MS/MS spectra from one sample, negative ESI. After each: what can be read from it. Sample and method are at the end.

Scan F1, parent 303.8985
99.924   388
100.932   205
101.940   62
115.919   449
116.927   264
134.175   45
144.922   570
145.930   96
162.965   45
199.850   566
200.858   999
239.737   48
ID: Reads as inorganic or metal-containing ion. Elutes at 2.4 min. CE 21.5.

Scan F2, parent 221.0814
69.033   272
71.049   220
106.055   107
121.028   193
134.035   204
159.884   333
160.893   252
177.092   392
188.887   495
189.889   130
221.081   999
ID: Tentative composition C12H13O4-. Elutes at 2.4 min. CE 21.5.

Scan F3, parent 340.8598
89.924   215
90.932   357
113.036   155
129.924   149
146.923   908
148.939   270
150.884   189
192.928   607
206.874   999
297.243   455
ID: Reads as inorganic or metal-containing ion. Elutes at 2.4 min. CE 21.5.

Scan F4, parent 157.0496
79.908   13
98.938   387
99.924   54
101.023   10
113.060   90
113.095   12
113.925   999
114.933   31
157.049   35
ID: Reads as inorganic or metal-containing ion. The spectrum may be mixed. Elutes at 2.4 min. CE 21.5.

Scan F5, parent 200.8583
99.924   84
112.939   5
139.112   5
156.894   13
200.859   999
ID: Reads as inorganic or metal-containing ion. A better scan would help confirm this. Elutes at 2.4 min. CE 21.5.

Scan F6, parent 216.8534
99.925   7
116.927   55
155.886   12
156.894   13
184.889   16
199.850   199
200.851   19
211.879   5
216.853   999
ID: Reads as inorganic or metal-containing ion. Elutes at 2.4 min. CE 21.5.

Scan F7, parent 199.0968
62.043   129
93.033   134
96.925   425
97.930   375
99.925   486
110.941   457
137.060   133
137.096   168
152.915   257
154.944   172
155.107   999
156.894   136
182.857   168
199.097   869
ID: Tentative composition C10H15O4-. A better scan would help confirm this. The spectrum may be mixed. Elutes at 2.4 min. CE 21.5.

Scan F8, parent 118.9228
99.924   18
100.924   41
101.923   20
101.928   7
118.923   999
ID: Reads as inorganic or metal-containing ion. Elutes at 2.4 min. CE 21.5.

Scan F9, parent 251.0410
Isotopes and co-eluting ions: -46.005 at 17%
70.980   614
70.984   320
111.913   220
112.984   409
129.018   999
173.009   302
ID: Tentative composition C8H11O9-. A better scan would help confirm this. Elutes at 2.4 min. CE 21.5.

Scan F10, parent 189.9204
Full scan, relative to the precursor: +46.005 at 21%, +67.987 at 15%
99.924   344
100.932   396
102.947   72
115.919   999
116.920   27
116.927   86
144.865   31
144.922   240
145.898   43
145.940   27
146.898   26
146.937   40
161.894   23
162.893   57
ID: Reads as inorganic or metal-containing ion. Elutes at 2.4 min. CE 21.5.

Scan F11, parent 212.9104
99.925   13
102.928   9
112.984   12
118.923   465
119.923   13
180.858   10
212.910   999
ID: Reads as inorganic or metal-containing ion. Elutes at 2.4 min. CE 21.5.

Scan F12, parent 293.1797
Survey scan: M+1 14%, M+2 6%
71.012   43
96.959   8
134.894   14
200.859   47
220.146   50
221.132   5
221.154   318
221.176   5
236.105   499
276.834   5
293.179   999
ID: [M-H]- of C14H30O4S; probably Myristyl sulfate, CCCCCCCCCCCCCCOS(=O)(=O)O or a near isomer. Elutes at 2.4 min. CE 21.5.

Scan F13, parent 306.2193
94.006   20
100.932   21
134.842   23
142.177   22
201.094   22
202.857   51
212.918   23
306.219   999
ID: Tentative composition C16H33O3S-. The selected precursor is its M+1 isotope peak. Elutes at 2.4 min. CE 21.5.

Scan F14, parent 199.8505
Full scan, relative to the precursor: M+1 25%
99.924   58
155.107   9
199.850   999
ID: Reads as inorganic or metal-containing ion. A better scan would help confirm this. Elutes at 2.4 min. CE 21.5.

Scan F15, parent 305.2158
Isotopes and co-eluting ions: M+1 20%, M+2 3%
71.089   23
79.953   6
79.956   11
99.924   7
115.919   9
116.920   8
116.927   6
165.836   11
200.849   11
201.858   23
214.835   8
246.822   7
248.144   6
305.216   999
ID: The ion is C16H33O3S-. A better scan would help confirm this. Elutes at 2.4 min. CE 21.5.

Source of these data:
Sample origin: Solanum lycopersicum
Acquired on: Thermo Q Exactive Plus Orbitrap
Treatment: control (no waterlogging)
Material: roots
Extract: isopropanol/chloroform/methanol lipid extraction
Strain: Moneymaker
Method: C30 reversed phase, negative mode
Project: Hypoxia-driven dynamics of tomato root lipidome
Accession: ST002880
